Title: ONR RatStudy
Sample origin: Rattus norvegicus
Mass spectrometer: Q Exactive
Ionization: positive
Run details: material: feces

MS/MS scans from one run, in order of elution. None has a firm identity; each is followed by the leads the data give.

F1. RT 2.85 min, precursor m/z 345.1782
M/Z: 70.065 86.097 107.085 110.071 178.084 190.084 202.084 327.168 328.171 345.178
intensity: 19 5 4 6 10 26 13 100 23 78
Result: Mass differences fit H2O to 327.168. Small ions: 86.097 C5H12N+, 70.065 C4H8N+. Often a marker: 70.065 (proline immonium); isomers are possible. Tentative formulas, best first: C17H26N2NaO4+, score 0.13; C14H25N4O6+, score 0.09. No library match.

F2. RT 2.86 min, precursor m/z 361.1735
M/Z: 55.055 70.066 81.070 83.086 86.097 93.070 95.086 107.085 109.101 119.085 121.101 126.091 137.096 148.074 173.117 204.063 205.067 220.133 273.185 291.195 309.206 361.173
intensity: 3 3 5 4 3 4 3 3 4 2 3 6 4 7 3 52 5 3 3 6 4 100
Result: Tentative composition C17H26N2NaO5+. This ion alone may not settle the call.
Peak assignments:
55.055 C4H7+
70.066 C4H8N+
81.070 C6H9+
83.086 C6H11+
86.097 C5H12N+
93.070 C7H9+
95.086 C7H11+
107.085 C8H11+
109.101 C8H13+
119.085 C9H11+
121.101 C9H13+
126.091 C7H12NO+
137.096 C9H13O+
148.074 C7H11NNaO+
173.117 C9H17O3+
204.063 C9H11NNaO3+
220.133 C13H18NO2+
361.173 C17H26N2NaO5+ precursor

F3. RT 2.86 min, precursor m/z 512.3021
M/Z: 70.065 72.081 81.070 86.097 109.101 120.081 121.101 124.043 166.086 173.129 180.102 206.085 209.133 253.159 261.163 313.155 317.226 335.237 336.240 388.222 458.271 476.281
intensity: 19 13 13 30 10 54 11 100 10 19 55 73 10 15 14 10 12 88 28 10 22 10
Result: Tentative composition C27H46NO6S+. A better scan would help confirm this.
Ranked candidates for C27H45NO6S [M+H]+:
CC(CCC(=O)NCCS(C)(=O)=O)C1CCC2C3C(=O)CC4CC(O)CCC4(C)C3CC(O)C12C (in silico), p=11%
other, p=89%
Peak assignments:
70.065 C4H8N+
72.081 C4H10N+
81.070 C6H9+
86.097 C5H12N+
109.101 C8H13+
120.081 C8H10N+
121.101 C9H13+
124.043 C3H10NO2S+
166.086 C9H12NO2+
180.102 C10H14NO2+
206.085 C8H16NO3S+
209.133 C16H17+
253.159 C18H21O+
261.163 C20H21+
317.226 C24H29+
335.237 C24H31O+
458.271 C27H40NO3S+ (3 H2O lost)
476.281 C27H42NO4S+ (2 H2O lost)

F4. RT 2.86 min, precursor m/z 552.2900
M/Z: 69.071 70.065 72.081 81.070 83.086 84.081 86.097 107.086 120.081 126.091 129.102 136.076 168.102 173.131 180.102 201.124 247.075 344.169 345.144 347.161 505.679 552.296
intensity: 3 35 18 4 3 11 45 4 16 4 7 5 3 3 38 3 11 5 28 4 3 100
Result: Small ions: 120.081 C8H10N+, 107.086 C8H11+, 86.097 C5H12N+, 84.081 C5H10N+, 83.086 C6H11+, 81.070 C6H9+, 72.081 C4H10N+, 70.065 C4H8N+, 69.071 C5H9+. Often a marker: 120.081 (phenylalanine immonium), 86.097 (leucine or isoleucine immonium), 84.081 (lysine or pipecolate immonium); isomers are possible. No confident formula. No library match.

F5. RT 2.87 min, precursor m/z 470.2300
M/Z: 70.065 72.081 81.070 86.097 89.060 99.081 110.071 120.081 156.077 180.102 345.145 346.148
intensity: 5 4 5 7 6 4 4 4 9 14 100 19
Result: Small ions: 89.060 C4H9O2+, 86.097 C5H12N+. No confident formula. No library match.

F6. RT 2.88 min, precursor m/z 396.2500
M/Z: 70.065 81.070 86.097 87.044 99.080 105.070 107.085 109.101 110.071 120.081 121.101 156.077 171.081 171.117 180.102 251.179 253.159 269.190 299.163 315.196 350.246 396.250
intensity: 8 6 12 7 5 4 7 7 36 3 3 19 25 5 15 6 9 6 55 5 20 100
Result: C20H34N3O5+; most likely C20H33N3O5 as [M+H]+. No structure assigned.
Ranked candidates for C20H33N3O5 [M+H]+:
O=C(O)CCCCCCCCCCCCC(=O)NC(Cc1cnc[nH]1)C(=O)O (in silico), p=13%
CCCCCCCCCCOC(=O)CCC(=O)NC(Cc1cnc[nH]1)C(=O)O (in silico), p=3%
other, p=84%
Peak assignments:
70.065 C4H8N+
81.070 C6H9+
86.097 C5H12N+
87.044 C4H7O2+
99.080 C6H11O+
105.070 C8H9+
107.085 C8H11+
109.101 C8H13+
110.071 C5H8N3+
120.081 C8H10N+
121.101 C9H13+
156.077 C6H10N3O2+
171.081 C12H11O+
171.117 C13H15+
180.102 C10H14NO2+
251.179 C19H23+
253.159 C18H21O+
269.190 C19H25O+
350.246 C19H32N3O3+ (CH2O2 lost)
396.250 C20H34N3O5+ precursor

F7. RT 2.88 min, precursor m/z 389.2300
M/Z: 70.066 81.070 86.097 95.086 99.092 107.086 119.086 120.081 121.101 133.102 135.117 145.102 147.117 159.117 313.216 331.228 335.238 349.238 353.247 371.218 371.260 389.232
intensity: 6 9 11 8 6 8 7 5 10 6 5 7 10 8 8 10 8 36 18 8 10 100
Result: Mass differences fit H2O to 371.218. Small ions: 159.117 C12H15+, 147.117 C11H15+, 145.102 C11H13+, 135.117 C10H15+, 133.102 C10H13+, 121.101 C9H13+, 120.081 C8H10N+, 119.086 C9H11+, 107.086 C8H11+, 99.092 C5H11N2+, 95.086 C7H11+, 86.097 C5H12N+, 81.070 C6H9+, 70.066 C4H8N+. Often a marker: 86.097 (leucine or isoleucine immonium), 70.066 (proline immonium); isomers are possible. No confident formula. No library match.

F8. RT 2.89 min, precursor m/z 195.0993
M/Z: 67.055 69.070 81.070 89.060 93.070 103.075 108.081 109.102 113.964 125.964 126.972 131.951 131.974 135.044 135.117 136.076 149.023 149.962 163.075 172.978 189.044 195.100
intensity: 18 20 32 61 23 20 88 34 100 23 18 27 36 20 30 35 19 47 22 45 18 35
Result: Tentative composition C9H16NaO3+. This spectrum alone may not be enough to confirm it. Some main peaks are unassigned, so the spectrum may be mixed.

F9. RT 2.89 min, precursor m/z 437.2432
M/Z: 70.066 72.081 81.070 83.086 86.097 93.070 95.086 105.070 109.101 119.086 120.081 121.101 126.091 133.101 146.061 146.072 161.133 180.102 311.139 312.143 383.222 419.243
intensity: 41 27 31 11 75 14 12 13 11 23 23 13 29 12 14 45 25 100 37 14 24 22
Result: Small ions: 161.133 C12H17+, 133.101 C10H13+, 121.101 C9H13+, 120.081 C8H10N+, 119.086 C9H11+, 109.101 C8H13+, 105.070 C8H9+, 95.086 C7H11+, 93.070 C7H9+, 86.097 C5H12N+, 83.086 C6H11+, 81.070 C6H9+, 72.081 C4H10N+, 70.066 C4H8N+. Often a marker: 120.081 (phenylalanine immonium), 86.097 (leucine or isoleucine immonium), 70.066 (proline immonium); isomers are possible. No confident formula. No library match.

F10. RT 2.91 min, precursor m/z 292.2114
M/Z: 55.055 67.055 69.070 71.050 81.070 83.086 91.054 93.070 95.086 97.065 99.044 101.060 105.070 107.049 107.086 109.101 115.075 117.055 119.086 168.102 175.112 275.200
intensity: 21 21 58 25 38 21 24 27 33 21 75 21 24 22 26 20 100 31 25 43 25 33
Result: A weak lead: FA 14:1;O3, C14H26O5, [M+NH4]+. A better scan would help confirm this.
Peak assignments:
55.055 C4H7+
67.055 C5H7+
69.070 C5H9+
71.050 C4H7O+
81.070 C6H9+
83.086 C6H11+
91.054 C7H7+
93.070 C7H9+
95.086 C7H11+
97.065 C6H9O+
99.044 C5H7O2+
101.060 C5H9O2+
105.070 C8H9+
107.049 C7H7O+
107.086 C8H11+
109.101 C8H13+
115.075 C6H11O2+
117.055 C5H9O3+
119.086 C9H11+
175.112 C12H15O+

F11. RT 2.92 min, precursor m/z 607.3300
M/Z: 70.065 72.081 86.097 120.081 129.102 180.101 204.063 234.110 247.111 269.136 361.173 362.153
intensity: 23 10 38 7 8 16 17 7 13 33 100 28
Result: Small ions: 120.081 C8H10N+, 86.097 C5H12N+, 72.081 C4H10N+, 70.065 C4H8N+. Often a marker: 86.097 (leucine or isoleucine immonium), 70.065 (proline immonium); isomers are possible. No confident formula. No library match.

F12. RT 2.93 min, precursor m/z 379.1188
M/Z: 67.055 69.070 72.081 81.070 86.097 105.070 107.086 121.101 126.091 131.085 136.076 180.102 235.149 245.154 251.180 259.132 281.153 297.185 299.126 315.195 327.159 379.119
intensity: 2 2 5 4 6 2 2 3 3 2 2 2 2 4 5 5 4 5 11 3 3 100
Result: Small ions: 131.085 C10H11+, 121.101 C9H13+, 107.086 C8H11+, 105.070 C8H9+, 86.097 C5H12N+, 81.070 C6H9+, 72.081 C4H10N+, 69.070 C5H9+, 67.055 C5H7+. Often a marker: 86.097 (leucine or isoleucine immonium); isomers are possible. No confident formula. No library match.

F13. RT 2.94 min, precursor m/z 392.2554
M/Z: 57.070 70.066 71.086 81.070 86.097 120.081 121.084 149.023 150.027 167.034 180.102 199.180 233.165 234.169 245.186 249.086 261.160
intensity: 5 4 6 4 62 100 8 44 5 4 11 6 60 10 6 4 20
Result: [M+H]+ of C21H33N3O4; a weak lead is Leu-Phe-Ile, CCC(C)C(NC(=O)C(Cc1ccccc1)NC(=O)C(N)CC(C)C)C(=O)O or something close to it.
Ranked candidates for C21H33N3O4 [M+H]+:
Ile-Phe-Ile, CCC(C)C(N)C(=O)NC(Cc1ccccc1)C(=O)NC(C(=O)O)C(C)CC, p=9%
Leu-Phe-Ile, CCC(C)C(NC(=O)C(Cc1ccccc1)NC(=O)C(N)CC(C)C)C(=O)O, p=7%
Leu-Phe-Leu, CC(C)CC(N)C(=O)NC(Cc1ccccc1)C(=O)NC(CC(C)C)C(=O)O, p=5%
Ile-Phe-Leu, CCC(C)C(N)C(=O)NC(Cc1ccccc1)C(=O)NC(CC(C)C)C(=O)O, p=3%
other, p=76%
Peak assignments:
57.070 C4H9+
70.066 C4H8N+
71.086 C5H11+
81.070 C6H9+
86.097 C5H12N+
120.081 C8H10N+
149.023 C8H5O3+
167.034 C8H7O4+
180.102 C10H14NO2+
199.180 C11H23N2O+
233.165 C14H21N2O+
245.186 C12H25N2O3+
249.086 C12H13N2O4+
261.160 C15H21N2O2+

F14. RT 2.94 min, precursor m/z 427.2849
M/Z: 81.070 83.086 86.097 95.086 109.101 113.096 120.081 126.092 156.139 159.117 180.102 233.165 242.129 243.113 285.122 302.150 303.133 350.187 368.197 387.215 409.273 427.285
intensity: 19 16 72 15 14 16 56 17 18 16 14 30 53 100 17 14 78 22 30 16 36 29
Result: Mass differences fit H2O to 409.273. Small ions: 159.117 C12H15+, 126.092 C7H12NO+, 120.081 C8H10N+, 109.101 C8H13+, 95.086 C7H11+, 86.097 C5H12N+, 83.086 C6H11+, 81.070 C6H9+. Often a marker: 120.081 (phenylalanine immonium), 86.097 (leucine or isoleucine immonium); isomers are possible. No confident formula. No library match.

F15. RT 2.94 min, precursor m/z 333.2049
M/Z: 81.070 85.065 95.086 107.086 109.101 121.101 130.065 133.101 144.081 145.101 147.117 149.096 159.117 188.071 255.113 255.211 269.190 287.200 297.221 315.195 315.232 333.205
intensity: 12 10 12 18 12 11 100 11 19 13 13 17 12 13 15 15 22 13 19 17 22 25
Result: C20H29O4+; most likely C20H28O4 as [M+H]+. No structure assigned.
Peak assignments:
81.070 C6H9+
85.065 C5H9O+
95.086 C7H11+
107.086 C8H11+
109.101 C8H13+
121.101 C9H13+
133.101 C10H13+
145.101 C11H13+
147.117 C11H15+
149.096 C10H13O+
159.117 C12H15+
255.211 C19H27+ (CH2O4 lost)
269.190 C19H25O+ (CH2O2 + H2O lost)
287.200 C19H27O2+ (CH2O2 lost)
315.195 C20H27O3+ (H2O lost)
333.205 C20H29O4+ precursor
